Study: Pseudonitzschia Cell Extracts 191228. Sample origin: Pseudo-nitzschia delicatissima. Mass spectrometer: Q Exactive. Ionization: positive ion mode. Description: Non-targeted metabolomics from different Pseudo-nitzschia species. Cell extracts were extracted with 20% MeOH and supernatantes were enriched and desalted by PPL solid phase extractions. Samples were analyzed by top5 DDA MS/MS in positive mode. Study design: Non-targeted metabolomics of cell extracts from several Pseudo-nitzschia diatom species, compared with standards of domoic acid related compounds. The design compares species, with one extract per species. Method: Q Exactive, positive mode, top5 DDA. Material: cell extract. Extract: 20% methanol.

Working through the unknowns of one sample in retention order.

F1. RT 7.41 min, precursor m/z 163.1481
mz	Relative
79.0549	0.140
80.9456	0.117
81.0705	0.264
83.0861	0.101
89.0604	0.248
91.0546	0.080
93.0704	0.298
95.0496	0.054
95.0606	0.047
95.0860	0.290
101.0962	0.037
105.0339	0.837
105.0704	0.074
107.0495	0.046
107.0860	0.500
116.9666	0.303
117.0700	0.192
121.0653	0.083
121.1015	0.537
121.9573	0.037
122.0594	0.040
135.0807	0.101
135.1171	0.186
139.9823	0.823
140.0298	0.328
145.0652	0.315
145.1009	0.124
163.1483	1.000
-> Ion formula C12H19+; adduct and structure open. Possibly formed in the source.

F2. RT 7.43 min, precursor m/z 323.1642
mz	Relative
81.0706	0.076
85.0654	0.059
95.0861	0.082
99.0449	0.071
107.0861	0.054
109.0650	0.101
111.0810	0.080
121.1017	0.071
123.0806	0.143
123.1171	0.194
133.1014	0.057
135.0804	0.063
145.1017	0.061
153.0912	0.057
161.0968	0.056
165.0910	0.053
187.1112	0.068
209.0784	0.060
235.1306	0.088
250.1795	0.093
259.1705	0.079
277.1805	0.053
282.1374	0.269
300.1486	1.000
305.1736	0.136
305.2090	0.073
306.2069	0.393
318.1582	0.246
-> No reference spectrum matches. Formula: undetermined. Low-mass fragments fit 145.1017 C11H13+, 135.0804 C9H11O+, 133.1014 C10H13+, 123.1171 C9H15+, 123.0806 C8H11O+, 121.1017 C9H13+, 111.0810 C7H11O+, 109.0650 C7H9O+, 107.0861 C8H11+, 95.0861 C7H11+, 85.0654 C5H9O+.

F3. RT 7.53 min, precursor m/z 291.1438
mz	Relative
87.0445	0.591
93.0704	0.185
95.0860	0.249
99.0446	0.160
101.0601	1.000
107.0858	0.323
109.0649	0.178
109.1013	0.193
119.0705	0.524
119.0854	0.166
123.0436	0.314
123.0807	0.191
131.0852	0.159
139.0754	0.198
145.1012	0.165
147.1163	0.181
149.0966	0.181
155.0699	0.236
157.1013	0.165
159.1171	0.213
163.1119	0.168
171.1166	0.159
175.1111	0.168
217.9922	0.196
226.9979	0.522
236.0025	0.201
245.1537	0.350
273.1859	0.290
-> Tentative composition C13H23O7+. (p = 0.60).
Fragment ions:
- 87.0445 C4H7O2+
- 93.0704 C7H9+
- 95.0860 C7H11+
- 99.0446 C5H7O2+
- 101.0601 C5H9O2+
- 107.0858 C8H11+
- 109.0649 C7H9O+
- 109.1013 C8H13+
- 119.0705 C5H11O3+
- 119.0854 C9H11+
- 123.0436 C7H7O2+
- 123.0807 C8H11O+
- 131.0852 C10H11+
- 139.0754 C8H11O2+
- 145.1012 C11H13+
- 147.1163 C11H15+
- 149.0966 C10H13O+
- 155.0699 C8H11O3+
- 157.1013 C12H13+
- 159.1171 C12H15+
- 163.1119 C11H15O+
